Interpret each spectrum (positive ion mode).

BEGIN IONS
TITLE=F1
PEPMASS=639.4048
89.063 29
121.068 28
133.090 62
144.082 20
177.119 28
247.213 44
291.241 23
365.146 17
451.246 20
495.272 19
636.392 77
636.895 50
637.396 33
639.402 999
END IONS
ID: Best ion formula, uncertain: C33H60NaO10+. This scan alone may not settle the call. Observed at 7.0 min.

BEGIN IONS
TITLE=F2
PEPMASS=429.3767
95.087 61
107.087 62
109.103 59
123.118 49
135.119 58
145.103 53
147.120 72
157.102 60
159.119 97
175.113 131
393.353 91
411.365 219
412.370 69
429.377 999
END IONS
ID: Tentatively CCC(CCC(C)C1CCC2C3C(=O)C=C4CC(O)CCC4(C)C3CCC12C)C(C)C or a related isomer (C29H48O2, [M+H]+). Class: Steroids and steroid derivatives. Estimated probability 0.51. Observed at 9.4 min.
Chance of each structure for C29H48O2 [M+H]+: CCC(CCC(C)C1CCC2C3C(=O)C=C4CC(O)CCC4(C)C3CCC12C)C(C)C: 0.24; 6alpha-hydroxystigmast-4-en-3-one, CCC(CCC(C)C1CCC2C3CC(O)C4=CC(=O)CCC4(C)C3CCC12C)C(C)C: 0.10; CCC(CCC(C)C1CCC2C3C(C=O)=C4CC(O)CCC4(C)C3CCC12C)C(C)C: 0.05; other: 0.61

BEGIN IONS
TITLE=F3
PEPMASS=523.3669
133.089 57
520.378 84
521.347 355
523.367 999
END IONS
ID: Best ion formula, uncertain: C28H52NaO7+. This scan alone may not settle the call. Observed at 8.6 min.

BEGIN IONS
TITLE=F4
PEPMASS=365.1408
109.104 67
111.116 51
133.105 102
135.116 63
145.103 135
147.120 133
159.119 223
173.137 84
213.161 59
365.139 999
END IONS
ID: Best ion formula, uncertain: C20H22NaO5+. This scan alone may not settle the call. Observed at 8.7 min.

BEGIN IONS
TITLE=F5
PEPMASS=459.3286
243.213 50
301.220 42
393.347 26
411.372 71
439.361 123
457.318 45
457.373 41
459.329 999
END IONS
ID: Best ion formula, uncertain: C30H44NaO2+. This ion alone may not settle the call. Observed at 8.9 min.

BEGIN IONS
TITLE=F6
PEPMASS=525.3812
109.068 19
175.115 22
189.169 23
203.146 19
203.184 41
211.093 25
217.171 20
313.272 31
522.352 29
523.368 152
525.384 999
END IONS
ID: Best ion formula, uncertain: C28H54NaO7+. This scan alone may not settle the call. Observed at 8.5 min.

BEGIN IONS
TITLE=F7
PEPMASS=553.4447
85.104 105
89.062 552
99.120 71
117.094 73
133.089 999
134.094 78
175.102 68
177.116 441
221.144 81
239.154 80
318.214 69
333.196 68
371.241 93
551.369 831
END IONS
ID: Best ion formula, uncertain: C28H61N2O8+. This ion alone may not settle the call. Observed at 7.2 min.

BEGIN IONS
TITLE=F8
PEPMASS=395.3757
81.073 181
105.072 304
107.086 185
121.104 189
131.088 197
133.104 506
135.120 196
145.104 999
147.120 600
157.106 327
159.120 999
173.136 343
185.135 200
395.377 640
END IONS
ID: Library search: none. No formula scored well. Fragments with one fitting formula: 107.086 C8H11+. Observed at 7.8 min.

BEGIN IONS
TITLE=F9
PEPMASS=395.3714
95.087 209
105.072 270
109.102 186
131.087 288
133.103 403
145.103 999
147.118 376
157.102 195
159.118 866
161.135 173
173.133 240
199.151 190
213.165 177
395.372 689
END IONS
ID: Best ion formula, uncertain: C29H47+. Class: Steroids and steroid derivatives. This scan alone may not settle the call. Estimated probability 0.84. Observed at 9.2 min.
Chance of each structure: Ikshusterol, CCC(CCC(C)C1CCC2C3C(O)C=C4CC(O)CCC4(C)C3CCC12C)C(C)C as [M+H-2H2O]+: 0.13; Stigmast-4-ene-3,6-diol, CCC(CCC(C)C1CCC2C3CC(O)C4=CC(O)CCC4(C)C3CCC12C)C(C)C as [M+H-2H2O]+: 0.03; CCC(CCC(C)C1CCC2C3C=CC4=CC=CCC4(C)C3CCC12C)C(C)C as [M+H]+: 0.03; other: 0.81

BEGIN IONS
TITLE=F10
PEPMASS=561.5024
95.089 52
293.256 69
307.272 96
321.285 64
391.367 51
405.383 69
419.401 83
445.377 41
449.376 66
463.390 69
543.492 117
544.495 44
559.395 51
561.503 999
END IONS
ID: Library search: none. Ranked ion formulas (unconfirmed): C35H65N2O3+ 0.60. The first would be C35H64N2O3 as [M+H]+. Precursor loses H2O to 543.492. Observed at 6.8 min.

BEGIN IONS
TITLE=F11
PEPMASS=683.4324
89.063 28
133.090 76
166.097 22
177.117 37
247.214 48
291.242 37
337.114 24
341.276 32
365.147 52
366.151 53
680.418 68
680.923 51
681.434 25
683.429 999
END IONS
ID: Best ion formula, uncertain: C35H64NaO11+. This scan alone may not settle the call. Observed at 7.0 min.

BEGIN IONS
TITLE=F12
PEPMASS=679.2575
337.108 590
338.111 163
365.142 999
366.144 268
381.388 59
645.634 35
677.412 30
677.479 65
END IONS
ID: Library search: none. Ranked ion formulas (unconfirmed): C33H43O15+ 0.21; C40H39O10+ 0.09. Observed at 9.3 min.

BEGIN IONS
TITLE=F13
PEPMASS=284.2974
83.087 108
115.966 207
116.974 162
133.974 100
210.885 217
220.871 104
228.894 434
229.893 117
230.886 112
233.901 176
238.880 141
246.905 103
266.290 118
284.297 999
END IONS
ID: Reads as inorganic or metal-containing ion. Estimated probability 0.80. Observed at 9.3 min.

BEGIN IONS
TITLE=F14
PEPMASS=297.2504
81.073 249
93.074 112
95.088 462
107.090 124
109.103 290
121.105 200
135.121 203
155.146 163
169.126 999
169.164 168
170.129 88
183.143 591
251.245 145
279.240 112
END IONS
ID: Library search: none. No formula scored well. Precursor loses H2O to 279.240, CH2O2 to 251.245. Observed at 7.0 min.

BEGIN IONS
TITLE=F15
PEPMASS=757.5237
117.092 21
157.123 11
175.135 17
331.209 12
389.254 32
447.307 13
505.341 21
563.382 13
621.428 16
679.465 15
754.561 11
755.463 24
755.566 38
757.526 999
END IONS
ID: Best ion formula, uncertain: C42H75N2NaO6P+. This ion alone may not settle the call. Observed at 9.4 min.

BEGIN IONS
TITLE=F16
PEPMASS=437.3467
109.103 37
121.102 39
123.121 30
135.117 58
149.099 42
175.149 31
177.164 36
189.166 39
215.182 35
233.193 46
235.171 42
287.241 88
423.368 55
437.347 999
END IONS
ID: Ion formula C30H45O2+; adduct and structure open. This scan alone may not settle the call. Estimated probability 0.97. Observed at 8.9 min.
Chance of each structure for C30H44O2 [M+H]+: CC1CCC2(C)CCC3(C)C(=CC(=O)C4C5(C)C=CC(=O)C(C)(C)C5CCC43C)C2C1C (in silico): 0.08; CC1(C)CCC2(C)CCC3(C)C(=CC(=O)C4C5(C)C=CC(=O)C(C)(C)C5CCC43C)C2C1 (in silico): 0.05; other: 0.87

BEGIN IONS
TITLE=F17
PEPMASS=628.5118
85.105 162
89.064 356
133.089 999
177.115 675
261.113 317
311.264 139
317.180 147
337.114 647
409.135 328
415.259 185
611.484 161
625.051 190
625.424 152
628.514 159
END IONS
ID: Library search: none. No formula scored well. Precursor loses NH3 to 611.484. Observed at 7.8 min.

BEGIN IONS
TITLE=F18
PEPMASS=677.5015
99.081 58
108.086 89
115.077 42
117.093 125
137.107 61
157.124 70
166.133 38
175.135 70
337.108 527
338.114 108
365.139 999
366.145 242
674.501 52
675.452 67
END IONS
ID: Best ion formula, uncertain: C37H70N2NaO7+. This scan alone may not settle the call. Observed at 9.0 min.

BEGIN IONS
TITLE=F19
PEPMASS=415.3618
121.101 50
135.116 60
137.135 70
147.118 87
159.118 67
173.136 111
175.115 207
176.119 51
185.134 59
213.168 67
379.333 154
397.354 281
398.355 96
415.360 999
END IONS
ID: Ion formula C28H47O2+; adduct and structure open. This scan alone may not settle the call. Observed at 9.1 min.

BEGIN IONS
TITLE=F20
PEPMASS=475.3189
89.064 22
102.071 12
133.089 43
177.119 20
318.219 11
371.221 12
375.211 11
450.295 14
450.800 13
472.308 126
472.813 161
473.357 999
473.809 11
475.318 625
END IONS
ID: Best ion formula, uncertain: C27H43N2O5+. The call may need more than this one scan. Much of the strong signal is not assigned to this ion. Observed at 7.2 min.

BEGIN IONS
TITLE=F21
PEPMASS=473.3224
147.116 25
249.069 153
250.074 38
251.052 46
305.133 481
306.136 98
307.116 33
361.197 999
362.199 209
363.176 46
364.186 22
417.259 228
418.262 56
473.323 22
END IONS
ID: C29H46O3P+; most likely C29H45O3P as [M+H]+. No structure assigned. Class: Benzene and substituted derivatives. This scan alone may not settle the call. Estimated probability 0.78. Observed at 9.3 min.
Chance of each structure for C29H45O3P [M+H]+: CC(C)(C)c1ccc(OP(C)(=O)Oc2ccc(C(C)(C)C)cc2C(C)(C)C)c(C(C)(C)C)c1: 0.20; bis(2,4-ditert-butylphenyl) methyl phosphite, COP(Oc1ccc(C(C)(C)C)cc1C(C)(C)C)Oc1ccc(C(C)(C)C)cc1C(C)(C)C: 0.11; Cc1cc(C(C)(C)C)c(OP(O)Oc2ccc(C(C)(C)C)cc2C(C)(C)C)c(C(C)(C)C)c1: 0.09; other: 0.60

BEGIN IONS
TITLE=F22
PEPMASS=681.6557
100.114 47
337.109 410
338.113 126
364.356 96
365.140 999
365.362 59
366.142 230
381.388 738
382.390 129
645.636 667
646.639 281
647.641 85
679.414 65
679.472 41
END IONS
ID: Ion formula C42H85N2O4+; adduct and structure open. This scan alone may not settle the call. Observed at 9.1 min.

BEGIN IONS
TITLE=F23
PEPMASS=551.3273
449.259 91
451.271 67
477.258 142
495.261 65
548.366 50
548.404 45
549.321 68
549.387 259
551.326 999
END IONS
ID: Best ion formula, uncertain: C33H44FN2O4+. This scan alone may not settle the call. Observed at 8.4 min.

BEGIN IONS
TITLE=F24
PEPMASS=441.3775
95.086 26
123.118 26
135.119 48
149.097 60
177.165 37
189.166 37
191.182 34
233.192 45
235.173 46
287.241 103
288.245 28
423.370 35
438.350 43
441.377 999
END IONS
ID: Main product ions: 233.192 C16H25O+, 189.166 C14H21+, 177.165 C13H21+, 149.097 C10H13O+. Likely 11-oxo-alpha-amyrin, CC1CCC2(C)CCC3(C)C(=CC(=O)C4C5(C)CCC(O)C(C)(C)C5CCC43C)C2C1C (C30H48O2, [M+H]+). Class: Prenol lipids. Estimated probability 0.72. Observed at 8.9 min.
Chance of each structure for C30H48O2 [M+H]+: 11-oxo-alpha-amyrin, CC1CCC2(C)CCC3(C)C(=CC(=O)C4C5(C)CCC(O)C(C)(C)C5CCC43C)C2C1C: 0.72; 11-oxo-beta-amyrin, CC1(C)CCC2(C)CCC3(C)C(=CC(=O)C4C5(C)CCC(O)C(C)(C)C5CCC43C)C2C1: 0.16; other: 0.12

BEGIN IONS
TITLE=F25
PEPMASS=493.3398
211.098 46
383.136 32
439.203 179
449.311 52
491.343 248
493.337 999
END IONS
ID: Best ion formula, uncertain: C29H46N2NaO3+. This ion alone may not settle the call. Observed at 8.0 min.

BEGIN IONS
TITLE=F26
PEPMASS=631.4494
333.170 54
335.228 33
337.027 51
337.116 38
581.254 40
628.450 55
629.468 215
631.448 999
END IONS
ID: Best ion formula, uncertain: C36H62NaO7+. The selected precursor is its M+2 isotope peak. Observed at 8.3 min.

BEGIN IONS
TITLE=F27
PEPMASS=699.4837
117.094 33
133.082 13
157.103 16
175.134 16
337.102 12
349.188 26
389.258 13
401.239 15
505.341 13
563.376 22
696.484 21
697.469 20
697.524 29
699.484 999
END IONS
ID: Best ion formula, uncertain: C38H69NO8P+. The selected precursor is its M+1 isotope peak. Observed at 9.0 min.

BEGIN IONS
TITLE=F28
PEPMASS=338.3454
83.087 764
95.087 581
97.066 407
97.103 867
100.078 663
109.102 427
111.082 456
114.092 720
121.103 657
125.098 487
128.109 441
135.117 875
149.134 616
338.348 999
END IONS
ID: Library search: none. Ranked ion formulas (unconfirmed): C22H44NO+ 0.51. The first would be C22H43NO as [M+H]+. Fragments with one fitting formula: 100.078 C5H10NO+, 97.103 C7H13+, 83.087 C6H11+. Observed at 9.2 min.

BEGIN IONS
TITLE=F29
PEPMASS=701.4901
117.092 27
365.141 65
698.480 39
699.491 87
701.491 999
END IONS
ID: Best ion formula, uncertain: C36H70NaO11+. This scan alone may not settle the call. Observed at 8.5 min.

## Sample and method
Organism or sample type: Homo sapiens
Acquired on: maXis
Preparation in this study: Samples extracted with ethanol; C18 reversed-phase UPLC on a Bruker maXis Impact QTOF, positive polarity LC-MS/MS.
Clinical group: healthy late preterm infant
Material: skin swab
Method: C18 RP-UPLC maXis Impact positive mode
